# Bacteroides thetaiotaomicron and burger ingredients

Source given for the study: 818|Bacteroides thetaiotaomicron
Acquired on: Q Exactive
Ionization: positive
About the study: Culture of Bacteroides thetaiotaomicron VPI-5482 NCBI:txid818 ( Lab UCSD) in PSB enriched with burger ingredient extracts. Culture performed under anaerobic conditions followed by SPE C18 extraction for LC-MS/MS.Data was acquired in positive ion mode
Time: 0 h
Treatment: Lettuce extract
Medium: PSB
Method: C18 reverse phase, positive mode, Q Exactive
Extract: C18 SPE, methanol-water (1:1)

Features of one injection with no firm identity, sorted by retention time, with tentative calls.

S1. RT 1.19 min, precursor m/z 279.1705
69.0703  5 C5H9+, 70.0655  38 C4H8N+, 72.0811  10 C4H10N+, 84.0810  9 C5H10N+ (loss of C10H13NO3), 86.0966  86 C5H12N+ (loss of C10H11NO3)
116.0707  59 C5H10NO2+ (loss of C10H13NO), 120.0809  100 C8H10N+ (loss of C7H13NO3), 129.1023  10 C6H13N2O+ (loss of C9H10O2), 136.0758  29 C8H10NO+ (loss of C7H13NO2), 166.0535  4
166.0864  4 C9H12NO2+ (loss of C6H11NO), 279.1705  6 C15H23N2O3+ precursor
Which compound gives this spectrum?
[M+H]+ of C15H22N2O3; a weak lead is H-Leu-Phe-OH, CC(C)CC(N)C(=O)NC(Cc1ccccc1)C(=O)O or something close to it. Class: Carboxylic acids and derivatives.
Structure candidates for C15H22N2O3 [M+H]+, most likely first: 0.15 H-Leu-Phe-OH, CC(C)CC(N)C(=O)NC(Cc1ccccc1)C(=O)O; 0.11 Phenylalanylisoleucine, CCC(C)C(NC(=O)C(N)Cc1ccccc1)C(=O)O; 0.08 H-Ile-Phe, CCC(C)C(N)C(=O)NC(Cc1ccccc1)C(=O)O; 0.03 H-Phe-Leu-OH, CC(C)CC(NC(=O)C(N)Cc1ccccc1)C(=O)O; 0.63 something else

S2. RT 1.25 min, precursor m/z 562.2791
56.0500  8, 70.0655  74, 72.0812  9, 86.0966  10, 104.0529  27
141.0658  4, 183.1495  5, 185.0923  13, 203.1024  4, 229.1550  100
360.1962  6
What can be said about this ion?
By mass alone: 86.0966 C5H12N+, 72.0812 C4H10N+, 70.0655 C4H8N+, 56.0500 C3H6N+. Commonly read as 70.0655 (proline immonium), though other structures fit. Formula: undetermined. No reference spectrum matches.

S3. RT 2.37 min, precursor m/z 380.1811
70.0655  8 C4H8N+, 72.0812  42 C4H10N+, 86.0967  6 C5H12N+, 116.0708  4 C5H10NO2+, 120.0809  100 C8H10N+
219.1495  69 C13H19N2O+ (loss of C5H7NO5), 233.1144  4 C9H17N2O5+ (loss of C9H9NO), 247.1443  18 C14H19N2O2+ (loss of C4H7NO4)
Best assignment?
[M+H]+ of C18H25N3O6; a weak lead is Val-Phe-Asp, CC(C)C(N)C(=O)NC(Cc1ccccc1)C(=O)NC(CC(=O)O)C(=O)O or something close to it. Class: Polypeptides.
Structure candidates for C18H25N3O6 [M+H]+, most likely first: 0.63 Val-Phe-Asp, CC(C)C(N)C(=O)NC(Cc1ccccc1)C(=O)NC(CC(=O)O)C(=O)O; 0.37 something else
